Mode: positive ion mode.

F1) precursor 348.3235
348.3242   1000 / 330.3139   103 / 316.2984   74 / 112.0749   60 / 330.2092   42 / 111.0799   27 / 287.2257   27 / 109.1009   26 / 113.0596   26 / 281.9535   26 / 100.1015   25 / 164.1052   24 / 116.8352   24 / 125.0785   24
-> Precursor loses H2O to 330.3139, CH4O to 316.2984. Tentative formulas, best first: C23H42NO+, score 0.73. If right, neutral C23H41NO, [M+H]+. Under C23H42NO+: fragments: 330.3139 C23H40N+, 316.2984 C22H38N+, 112.0749 C6H10NO+, 111.0799 C7H11O+, 109.1009 C8H13+. Eluted at 2674 s.

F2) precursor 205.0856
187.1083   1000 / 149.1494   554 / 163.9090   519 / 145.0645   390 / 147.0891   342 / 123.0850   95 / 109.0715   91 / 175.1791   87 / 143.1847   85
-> The ion is C12H13O3+. A better scan would help confirm this. Some main peaks are unassigned, so the spectrum may be mixed. Eluted at 2628 s.

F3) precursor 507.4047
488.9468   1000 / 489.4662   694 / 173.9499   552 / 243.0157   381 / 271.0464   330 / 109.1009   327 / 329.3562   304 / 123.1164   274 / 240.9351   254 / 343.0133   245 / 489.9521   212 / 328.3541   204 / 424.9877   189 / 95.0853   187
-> Ion formula probably C29H56NaO5+. Eluted at 2732 s.

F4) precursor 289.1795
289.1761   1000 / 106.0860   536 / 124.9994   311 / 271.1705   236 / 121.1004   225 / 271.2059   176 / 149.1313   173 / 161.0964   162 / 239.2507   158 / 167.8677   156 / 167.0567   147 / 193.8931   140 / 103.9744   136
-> Ion formula probably C18H25O3+. Eluted at 2780 s.

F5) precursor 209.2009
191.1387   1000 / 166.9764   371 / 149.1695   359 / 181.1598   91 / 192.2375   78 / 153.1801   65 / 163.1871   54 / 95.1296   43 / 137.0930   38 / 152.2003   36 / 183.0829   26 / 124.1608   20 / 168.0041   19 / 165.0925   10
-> The ion is C13H25N2+. A better scan would help confirm this. Some main peaks are unassigned, so the spectrum may be mixed. Eluted at 2634 s.

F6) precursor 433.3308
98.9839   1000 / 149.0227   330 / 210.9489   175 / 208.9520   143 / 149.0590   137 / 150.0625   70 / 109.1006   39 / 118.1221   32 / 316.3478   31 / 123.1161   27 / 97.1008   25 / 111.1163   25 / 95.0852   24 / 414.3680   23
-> Ion formula probably C27H45O4+. Some main peaks are unassigned, so the spectrum may be mixed. Eluted at 2663 s.

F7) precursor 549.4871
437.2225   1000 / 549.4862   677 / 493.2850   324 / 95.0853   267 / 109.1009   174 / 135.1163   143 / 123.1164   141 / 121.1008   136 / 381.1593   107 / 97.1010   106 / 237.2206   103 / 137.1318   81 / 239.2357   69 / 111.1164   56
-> The ion is C35H65O4+. A better scan would help confirm this. Eluted at 2629 s.

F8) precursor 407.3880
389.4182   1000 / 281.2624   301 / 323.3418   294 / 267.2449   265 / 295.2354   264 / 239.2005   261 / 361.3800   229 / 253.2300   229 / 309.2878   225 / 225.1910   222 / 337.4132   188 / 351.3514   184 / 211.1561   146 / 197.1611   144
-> The ion is C27H51O2+. A better scan would help confirm this. Some main peaks are unassigned, so the spectrum may be mixed. Eluted at 2788 s.

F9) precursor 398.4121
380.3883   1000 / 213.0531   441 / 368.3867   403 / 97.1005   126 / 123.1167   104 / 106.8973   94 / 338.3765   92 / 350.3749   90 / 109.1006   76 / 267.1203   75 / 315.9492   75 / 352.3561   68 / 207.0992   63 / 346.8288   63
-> Low-mass fragments fit 123.1167 C9H15+, 109.1006 C8H13+, 97.1005 C7H13+. Eluted at 2670 s.

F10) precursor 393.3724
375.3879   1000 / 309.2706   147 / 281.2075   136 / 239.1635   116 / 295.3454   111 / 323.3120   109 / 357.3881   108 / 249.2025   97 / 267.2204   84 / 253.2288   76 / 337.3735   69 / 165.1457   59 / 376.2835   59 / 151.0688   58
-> Ion formula probably C26H49O2+. A better scan would help confirm this. Some main peaks are unassigned, so the spectrum may be mixed. Eluted at 2623 s.

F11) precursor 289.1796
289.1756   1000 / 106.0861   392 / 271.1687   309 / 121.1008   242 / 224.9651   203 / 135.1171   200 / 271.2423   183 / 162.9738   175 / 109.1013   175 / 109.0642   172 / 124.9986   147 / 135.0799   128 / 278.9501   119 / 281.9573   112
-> The ion is C18H25O3+. Eluted at 2721 s.

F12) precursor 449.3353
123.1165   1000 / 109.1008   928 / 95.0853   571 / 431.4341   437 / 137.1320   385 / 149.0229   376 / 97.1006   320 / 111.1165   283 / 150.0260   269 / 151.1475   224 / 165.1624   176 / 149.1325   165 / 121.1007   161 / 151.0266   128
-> Low-mass fragments fit 151.1475 C11H19+, 149.1325 C11H17+, 137.1320 C10H17+, 123.1165 C9H15+, 121.1007 C9H13+, 111.1165 C8H15+, 109.1008 C8H13+, 97.1006 C7H13+, 95.0853 C7H11+. Tentative formulas, best first: C26H45N2O4+, score 0.17. Eluted at 2640 s.

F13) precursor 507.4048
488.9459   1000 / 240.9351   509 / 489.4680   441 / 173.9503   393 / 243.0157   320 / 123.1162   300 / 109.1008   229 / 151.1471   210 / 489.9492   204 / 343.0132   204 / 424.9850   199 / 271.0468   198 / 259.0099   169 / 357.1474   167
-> Low-mass fragments fit 151.1471 C11H19+, 123.1162 C9H15+, 109.1008 C8H13+. Eluted at 2675 s.

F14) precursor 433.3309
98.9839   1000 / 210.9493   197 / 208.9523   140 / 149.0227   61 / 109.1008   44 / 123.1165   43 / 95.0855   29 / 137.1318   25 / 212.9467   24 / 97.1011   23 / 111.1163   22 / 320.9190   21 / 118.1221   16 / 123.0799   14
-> Ion formula probably C27H45O4+. A better scan would help confirm this. Some main peaks are unassigned, so the spectrum may be mixed. Eluted at 2809 s.

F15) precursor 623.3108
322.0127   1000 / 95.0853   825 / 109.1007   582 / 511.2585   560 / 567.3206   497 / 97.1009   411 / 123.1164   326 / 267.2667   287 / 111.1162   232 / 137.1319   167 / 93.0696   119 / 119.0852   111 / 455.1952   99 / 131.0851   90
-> Low-mass fragments fit 137.1319 C10H17+, 131.0851 C10H11+, 123.1164 C9H15+, 119.0852 C9H11+, 111.1162 C8H15+, 109.1007 C8H13+, 97.1009 C7H13+, 95.0853 C7H11+, 93.0696 C7H9+. Eluted at 2752 s.

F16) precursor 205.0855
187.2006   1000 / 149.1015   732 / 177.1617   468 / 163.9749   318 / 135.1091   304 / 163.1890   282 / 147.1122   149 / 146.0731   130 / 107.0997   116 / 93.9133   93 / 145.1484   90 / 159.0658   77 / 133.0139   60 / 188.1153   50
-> The ion is C12H13O3+. A better scan would help confirm this. Some main peaks are unassigned, so the spectrum may be mixed. Eluted at 2760 s.

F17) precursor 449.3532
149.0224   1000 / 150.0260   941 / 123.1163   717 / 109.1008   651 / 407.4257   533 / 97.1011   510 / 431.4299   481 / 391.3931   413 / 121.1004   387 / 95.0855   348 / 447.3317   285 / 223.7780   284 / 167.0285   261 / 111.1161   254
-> Low-mass fragments fit 123.1163 C9H15+, 121.1004 C9H13+, 111.1161 C8H15+, 109.1008 C8H13+, 97.1011 C7H13+, 95.0855 C7H11+. Eluted at 2766 s.

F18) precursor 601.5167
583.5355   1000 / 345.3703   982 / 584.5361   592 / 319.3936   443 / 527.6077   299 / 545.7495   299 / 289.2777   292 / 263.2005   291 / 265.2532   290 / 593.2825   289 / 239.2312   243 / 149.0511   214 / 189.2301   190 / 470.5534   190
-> The ion is C39H69O4+. A better scan would help confirm this. Eluted at 2820 s.

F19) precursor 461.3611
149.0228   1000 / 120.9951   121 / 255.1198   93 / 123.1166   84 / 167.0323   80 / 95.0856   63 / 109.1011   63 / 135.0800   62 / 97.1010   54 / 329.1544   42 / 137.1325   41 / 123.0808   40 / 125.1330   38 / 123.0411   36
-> Ion C29H49O4+, likely [M+H]+ of C29H48O4; structure open. Eluted at 2816 s.
Structure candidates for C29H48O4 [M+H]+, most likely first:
  0.11 1-O-decyl 2-O-undecyl benzene-1,2-dicarboxylate, CCCCCCCCCCCOC(=O)c1ccccc1C(=O)OCCCCCCCCCC
  0.03 2-henicosoxycarbonylbenzoic acid, CCCCCCCCCCCCCCCCCCCCCOC(=O)c1ccccc1C(=O)O
  0.86 other
Assigned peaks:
  m/z 167.0323 C8H7O4+
  m/z 149.0228 C8H5O3+
  m/z 137.1325 C10H17+
  m/z 135.0800 C9H11O+
  m/z 123.1166 C9H15+
  m/z 109.1011 C8H13+
  m/z 97.1010 C7H13+
  m/z 95.0856 C7H11+

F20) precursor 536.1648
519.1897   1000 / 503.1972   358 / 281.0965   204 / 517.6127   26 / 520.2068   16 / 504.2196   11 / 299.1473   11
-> Reads as siloxane background ion. A better scan would help confirm this. Eluted at 2620 s.

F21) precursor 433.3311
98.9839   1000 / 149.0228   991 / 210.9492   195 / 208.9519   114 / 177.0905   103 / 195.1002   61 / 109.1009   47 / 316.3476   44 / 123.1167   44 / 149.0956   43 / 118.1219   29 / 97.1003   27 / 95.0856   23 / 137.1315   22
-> Ion formula probably C27H45O4+. Some main peaks are unassigned, so the spectrum may be mixed. Eluted at 2592 s.

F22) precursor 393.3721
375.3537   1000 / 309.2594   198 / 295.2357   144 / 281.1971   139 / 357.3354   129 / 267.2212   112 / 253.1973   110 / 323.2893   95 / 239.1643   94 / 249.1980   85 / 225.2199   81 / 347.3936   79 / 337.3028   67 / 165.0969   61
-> Ion formula probably C26H49O2+. Some main peaks are unassigned, so the spectrum may be mixed. Eluted at 2687 s.

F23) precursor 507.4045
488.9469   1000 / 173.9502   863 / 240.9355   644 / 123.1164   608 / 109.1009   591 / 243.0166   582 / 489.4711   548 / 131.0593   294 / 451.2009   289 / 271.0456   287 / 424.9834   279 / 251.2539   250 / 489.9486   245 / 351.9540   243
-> Low-mass fragments fit 123.1164 C9H15+, 109.1009 C8H13+. Eluted at 2798 s.

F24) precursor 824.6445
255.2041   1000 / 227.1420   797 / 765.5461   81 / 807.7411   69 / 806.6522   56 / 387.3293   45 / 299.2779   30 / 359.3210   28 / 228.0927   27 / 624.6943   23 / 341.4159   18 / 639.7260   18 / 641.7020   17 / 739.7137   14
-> The ion is C44H90NO12+. A better scan would help confirm this. Some main peaks are unassigned, so the spectrum may be mixed. Eluted at 2670 s.

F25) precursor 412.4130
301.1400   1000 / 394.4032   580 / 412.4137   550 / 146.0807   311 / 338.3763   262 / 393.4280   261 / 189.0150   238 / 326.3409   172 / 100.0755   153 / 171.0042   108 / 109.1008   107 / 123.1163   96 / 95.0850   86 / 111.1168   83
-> Ion formula probably C26H54NO2+. A better scan would help confirm this. Eluted at 2814 s.

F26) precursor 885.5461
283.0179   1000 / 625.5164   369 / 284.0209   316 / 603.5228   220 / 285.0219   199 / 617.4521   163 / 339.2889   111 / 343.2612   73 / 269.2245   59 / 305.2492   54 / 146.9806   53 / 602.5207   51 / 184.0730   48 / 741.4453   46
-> Ion formula probably C47H82O13P+. Eluted at 2796 s.

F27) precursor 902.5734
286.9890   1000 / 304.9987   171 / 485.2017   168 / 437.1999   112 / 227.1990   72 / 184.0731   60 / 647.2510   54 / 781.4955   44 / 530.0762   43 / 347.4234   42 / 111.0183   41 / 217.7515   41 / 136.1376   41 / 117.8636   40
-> Tentatively the lipid PI 38:5 (C47H81O13P, [M+NH4]+). A better scan would help confirm this. Eluted at 2729 s.
Assigned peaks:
  m/z 227.1990 C14H27O2+
  m/z 184.0731 C5H15NO4P+

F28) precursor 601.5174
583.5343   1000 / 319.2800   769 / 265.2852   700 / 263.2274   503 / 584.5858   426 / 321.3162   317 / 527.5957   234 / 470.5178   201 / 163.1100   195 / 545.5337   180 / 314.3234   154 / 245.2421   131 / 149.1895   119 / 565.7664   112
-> Ion formula probably C39H69O4+. A better scan would help confirm this. Eluted at 2763 s.

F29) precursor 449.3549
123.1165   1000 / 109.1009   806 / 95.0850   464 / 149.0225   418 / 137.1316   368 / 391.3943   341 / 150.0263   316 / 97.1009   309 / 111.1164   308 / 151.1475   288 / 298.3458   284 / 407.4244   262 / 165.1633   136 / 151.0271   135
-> Low-mass fragments fit 165.1633 C12H21+, 151.1475 C11H19+, 137.1316 C10H17+, 123.1165 C9H15+, 111.1164 C8H15+, 109.1009 C8H13+, 97.1009 C7H13+, 95.0850 C7H11+. Eluted at 2703 s.

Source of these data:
Organism: Homo sapiens
Mass spectrometer: LTQ Orbitrap Velos
Sample metadata: material: primary lung fibroblasts; treatment: icMERS-CoV infection; time: 12 h; method: lipidomics LC-MS/MS, HSST3 column, positive mode
Study: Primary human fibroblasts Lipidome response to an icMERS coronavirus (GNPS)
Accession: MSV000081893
